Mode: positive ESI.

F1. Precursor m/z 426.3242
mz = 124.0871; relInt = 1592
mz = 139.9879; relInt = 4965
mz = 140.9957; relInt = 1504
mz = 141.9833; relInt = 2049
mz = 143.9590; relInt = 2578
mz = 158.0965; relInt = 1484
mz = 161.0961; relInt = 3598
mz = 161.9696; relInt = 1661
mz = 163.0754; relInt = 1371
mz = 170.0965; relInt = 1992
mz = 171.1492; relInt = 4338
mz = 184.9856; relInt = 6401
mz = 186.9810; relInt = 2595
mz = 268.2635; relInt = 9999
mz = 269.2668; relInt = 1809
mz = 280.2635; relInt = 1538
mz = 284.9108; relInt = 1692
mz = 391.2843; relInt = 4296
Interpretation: Fragments with one fitting formula: 170.0965 C12H12N+, 161.0961 C11H13O+, 158.0965 C11H12N+, 124.0871 C6H10N3+.

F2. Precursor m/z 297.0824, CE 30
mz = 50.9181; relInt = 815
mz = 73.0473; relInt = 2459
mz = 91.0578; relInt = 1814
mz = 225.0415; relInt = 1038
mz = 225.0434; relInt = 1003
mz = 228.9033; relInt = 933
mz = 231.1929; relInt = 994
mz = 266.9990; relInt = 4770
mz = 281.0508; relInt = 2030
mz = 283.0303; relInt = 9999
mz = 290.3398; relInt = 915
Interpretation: Probably not a sample metabolite as such: iron adduct ion, FeC10H25O4S+. Confidence 0.68.

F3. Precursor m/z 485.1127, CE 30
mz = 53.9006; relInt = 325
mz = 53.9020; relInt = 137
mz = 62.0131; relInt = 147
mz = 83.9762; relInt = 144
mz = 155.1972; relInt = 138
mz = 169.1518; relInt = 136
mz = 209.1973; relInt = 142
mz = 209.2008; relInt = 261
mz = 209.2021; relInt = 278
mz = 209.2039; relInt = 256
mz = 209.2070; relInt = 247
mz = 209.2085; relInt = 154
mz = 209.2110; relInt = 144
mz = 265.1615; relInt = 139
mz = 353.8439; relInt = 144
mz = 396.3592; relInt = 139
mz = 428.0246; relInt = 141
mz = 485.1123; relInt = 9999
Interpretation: Best ion formula, uncertain: C23H21F3N2NaO3S+. This ion alone may not settle the call.

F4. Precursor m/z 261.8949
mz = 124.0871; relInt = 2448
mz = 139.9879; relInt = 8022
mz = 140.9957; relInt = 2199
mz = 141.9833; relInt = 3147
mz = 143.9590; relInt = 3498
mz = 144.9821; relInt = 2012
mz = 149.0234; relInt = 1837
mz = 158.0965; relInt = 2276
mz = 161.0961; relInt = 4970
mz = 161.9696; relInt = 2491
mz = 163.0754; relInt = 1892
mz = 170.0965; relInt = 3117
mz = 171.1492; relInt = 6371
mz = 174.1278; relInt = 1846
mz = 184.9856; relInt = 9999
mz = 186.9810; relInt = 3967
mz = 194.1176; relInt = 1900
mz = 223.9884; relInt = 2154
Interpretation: No confident match or formula.

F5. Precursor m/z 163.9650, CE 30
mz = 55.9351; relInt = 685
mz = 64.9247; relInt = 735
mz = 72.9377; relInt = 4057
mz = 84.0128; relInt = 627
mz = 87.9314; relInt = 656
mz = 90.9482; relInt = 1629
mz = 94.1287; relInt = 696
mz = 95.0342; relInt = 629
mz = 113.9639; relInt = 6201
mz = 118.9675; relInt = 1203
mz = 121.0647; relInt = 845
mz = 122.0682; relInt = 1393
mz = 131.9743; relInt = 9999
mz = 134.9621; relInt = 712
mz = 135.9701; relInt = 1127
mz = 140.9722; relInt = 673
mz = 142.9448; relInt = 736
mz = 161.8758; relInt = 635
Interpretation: Likely inorganic or metal-containing ion. Confidence 0.80.

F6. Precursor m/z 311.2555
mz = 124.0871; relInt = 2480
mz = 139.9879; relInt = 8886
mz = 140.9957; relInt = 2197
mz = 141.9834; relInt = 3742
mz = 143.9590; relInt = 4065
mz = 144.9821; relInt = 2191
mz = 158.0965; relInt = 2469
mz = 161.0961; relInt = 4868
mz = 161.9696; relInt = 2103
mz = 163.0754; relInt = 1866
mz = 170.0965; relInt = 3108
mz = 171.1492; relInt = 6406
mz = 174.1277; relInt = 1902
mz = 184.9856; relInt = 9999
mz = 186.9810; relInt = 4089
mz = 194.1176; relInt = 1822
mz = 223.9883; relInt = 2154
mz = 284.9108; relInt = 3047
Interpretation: Fragments with one fitting formula: 124.0871 C6H10N3+.

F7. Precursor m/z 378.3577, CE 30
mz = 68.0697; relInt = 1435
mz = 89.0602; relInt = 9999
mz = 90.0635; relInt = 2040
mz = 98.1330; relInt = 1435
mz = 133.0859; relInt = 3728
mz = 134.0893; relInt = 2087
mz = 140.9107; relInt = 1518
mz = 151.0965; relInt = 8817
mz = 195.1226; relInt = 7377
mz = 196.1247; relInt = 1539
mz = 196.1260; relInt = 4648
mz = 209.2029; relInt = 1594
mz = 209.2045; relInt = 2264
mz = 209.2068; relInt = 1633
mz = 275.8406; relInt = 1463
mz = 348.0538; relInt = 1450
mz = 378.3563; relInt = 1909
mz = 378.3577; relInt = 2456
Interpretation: Fragments with one fitting formula: 133.0859 C6H13O3+, 89.0602 C4H9O2+. Commonly read as 133.0859 (polyethylene glycol unit), 89.0602 (polyethylene glycol unit), though other structures fit.

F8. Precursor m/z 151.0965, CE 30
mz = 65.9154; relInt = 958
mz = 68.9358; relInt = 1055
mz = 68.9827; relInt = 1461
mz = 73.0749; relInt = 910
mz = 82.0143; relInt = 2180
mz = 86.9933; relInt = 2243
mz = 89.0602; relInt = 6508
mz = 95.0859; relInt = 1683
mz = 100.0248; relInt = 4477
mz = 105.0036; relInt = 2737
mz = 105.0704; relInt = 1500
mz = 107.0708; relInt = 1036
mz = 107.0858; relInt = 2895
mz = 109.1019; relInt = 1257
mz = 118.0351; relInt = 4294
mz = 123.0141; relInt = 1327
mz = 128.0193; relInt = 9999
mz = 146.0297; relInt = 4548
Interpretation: The ion is C6H15O4+. Much of the strong signal is not assigned to this ion.

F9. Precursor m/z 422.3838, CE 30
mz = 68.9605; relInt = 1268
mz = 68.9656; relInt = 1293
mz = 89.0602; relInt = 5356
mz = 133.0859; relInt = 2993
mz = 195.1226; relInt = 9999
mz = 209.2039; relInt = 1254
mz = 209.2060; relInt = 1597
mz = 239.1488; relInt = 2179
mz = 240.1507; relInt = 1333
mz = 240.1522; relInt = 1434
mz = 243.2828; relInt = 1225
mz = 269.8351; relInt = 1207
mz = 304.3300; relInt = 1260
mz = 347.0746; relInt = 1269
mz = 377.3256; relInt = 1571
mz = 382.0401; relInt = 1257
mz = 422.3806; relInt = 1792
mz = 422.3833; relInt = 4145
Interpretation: Best ion formula, uncertain: C23H52NO5+. Much of the strong signal is not assigned to this ion.

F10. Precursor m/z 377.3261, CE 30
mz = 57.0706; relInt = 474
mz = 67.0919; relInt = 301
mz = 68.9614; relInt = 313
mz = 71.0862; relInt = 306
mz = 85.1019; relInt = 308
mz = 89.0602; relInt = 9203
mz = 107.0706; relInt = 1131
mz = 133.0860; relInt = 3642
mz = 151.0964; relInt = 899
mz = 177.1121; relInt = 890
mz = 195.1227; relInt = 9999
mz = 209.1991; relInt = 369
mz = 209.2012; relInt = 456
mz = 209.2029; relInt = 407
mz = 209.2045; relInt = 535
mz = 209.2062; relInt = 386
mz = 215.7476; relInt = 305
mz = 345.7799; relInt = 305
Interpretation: Tentatively 2-[2-[2-(2-tridecoxyethoxy)ethoxy]ethoxy]ethanol, CCCCCCCCCCCCCOCCOCCOCCOCCO or a related isomer (C21H44O5, [M+H]+). Likely class: Organooxygen compounds. Confidence 0.54.
Ranked candidates for C21H44O5 [M+H]+: 2-[2-[2-(2-tridecoxyethoxy)ethoxy]ethoxy]ethanol, CCCCCCCCCCCCCOCCOCCOCCOCCO 0.54; 2-[2-[2-[2-(11-methyldodecoxy)ethoxy]ethoxy]ethoxy]ethanol, CC(C)CCCCCCCCCCOCCOCCOCCOCCO 0.04; other 0.42
Assigned peaks: m/z 57.0706 C4H9+; m/z 107.0706 C4H11O3+; m/z 151.0964 C6H15O4+; m/z 195.1227 C8H19O5+

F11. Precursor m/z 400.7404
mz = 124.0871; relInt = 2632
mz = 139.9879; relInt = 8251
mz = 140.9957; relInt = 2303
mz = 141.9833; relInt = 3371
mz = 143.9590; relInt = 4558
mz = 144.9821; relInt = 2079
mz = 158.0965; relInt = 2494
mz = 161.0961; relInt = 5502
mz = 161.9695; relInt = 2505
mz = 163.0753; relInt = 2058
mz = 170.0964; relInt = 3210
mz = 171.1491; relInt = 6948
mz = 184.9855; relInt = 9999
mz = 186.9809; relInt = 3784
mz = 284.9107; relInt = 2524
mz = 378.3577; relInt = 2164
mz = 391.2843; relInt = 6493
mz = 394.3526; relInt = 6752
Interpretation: Fragments with one fitting formula: 158.0965 C11H12N+, 124.0871 C6H10N3+.

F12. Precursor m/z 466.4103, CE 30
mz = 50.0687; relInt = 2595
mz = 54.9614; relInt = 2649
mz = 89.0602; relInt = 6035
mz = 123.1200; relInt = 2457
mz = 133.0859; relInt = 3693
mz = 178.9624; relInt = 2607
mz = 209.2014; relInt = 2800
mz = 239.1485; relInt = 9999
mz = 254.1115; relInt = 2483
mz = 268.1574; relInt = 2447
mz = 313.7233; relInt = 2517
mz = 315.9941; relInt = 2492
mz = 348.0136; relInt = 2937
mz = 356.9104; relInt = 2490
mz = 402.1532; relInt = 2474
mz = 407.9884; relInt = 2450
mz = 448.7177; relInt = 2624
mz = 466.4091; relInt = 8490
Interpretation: Fragments with one fitting formula: 133.0859 C6H13O3+, 89.0602 C4H9O2+. Commonly read as 133.0859 (polyethylene glycol unit), 89.0602 (polyethylene glycol unit), though other structures fit.

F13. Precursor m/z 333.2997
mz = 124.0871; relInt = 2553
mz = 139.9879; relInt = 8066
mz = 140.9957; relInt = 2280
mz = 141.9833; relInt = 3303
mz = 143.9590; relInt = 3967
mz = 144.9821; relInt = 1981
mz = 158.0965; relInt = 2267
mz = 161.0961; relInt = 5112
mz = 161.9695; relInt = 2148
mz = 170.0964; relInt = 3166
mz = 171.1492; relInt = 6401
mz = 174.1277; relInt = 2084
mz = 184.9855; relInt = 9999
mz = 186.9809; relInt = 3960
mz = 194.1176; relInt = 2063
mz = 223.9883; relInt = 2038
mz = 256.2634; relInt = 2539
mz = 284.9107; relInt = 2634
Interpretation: Fragments with one fitting formula: 174.1277 C12H16N+, 124.0871 C6H10N3+.

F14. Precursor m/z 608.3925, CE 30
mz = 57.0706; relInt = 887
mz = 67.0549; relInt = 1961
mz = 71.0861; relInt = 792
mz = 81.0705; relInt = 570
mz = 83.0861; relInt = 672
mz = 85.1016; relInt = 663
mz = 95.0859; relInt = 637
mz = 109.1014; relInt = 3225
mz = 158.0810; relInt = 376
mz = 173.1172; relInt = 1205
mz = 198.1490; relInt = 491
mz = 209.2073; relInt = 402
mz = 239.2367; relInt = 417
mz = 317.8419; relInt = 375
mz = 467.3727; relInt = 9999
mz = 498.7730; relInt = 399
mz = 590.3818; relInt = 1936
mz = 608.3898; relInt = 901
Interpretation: The ion is C30H59NO9P+.

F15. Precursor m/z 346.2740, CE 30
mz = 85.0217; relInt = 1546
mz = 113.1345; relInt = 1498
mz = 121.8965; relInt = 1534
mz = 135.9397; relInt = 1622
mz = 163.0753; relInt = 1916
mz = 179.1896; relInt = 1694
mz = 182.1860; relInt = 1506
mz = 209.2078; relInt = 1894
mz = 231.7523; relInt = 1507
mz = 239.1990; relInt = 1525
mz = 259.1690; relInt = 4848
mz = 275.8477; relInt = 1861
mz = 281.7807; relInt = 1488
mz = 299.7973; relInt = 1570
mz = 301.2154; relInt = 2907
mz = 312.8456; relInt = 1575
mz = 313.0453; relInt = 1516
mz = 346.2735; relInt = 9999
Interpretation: Best ion formula, uncertain: C22H36NO2+. Much of the strong signal is not assigned to this ion.
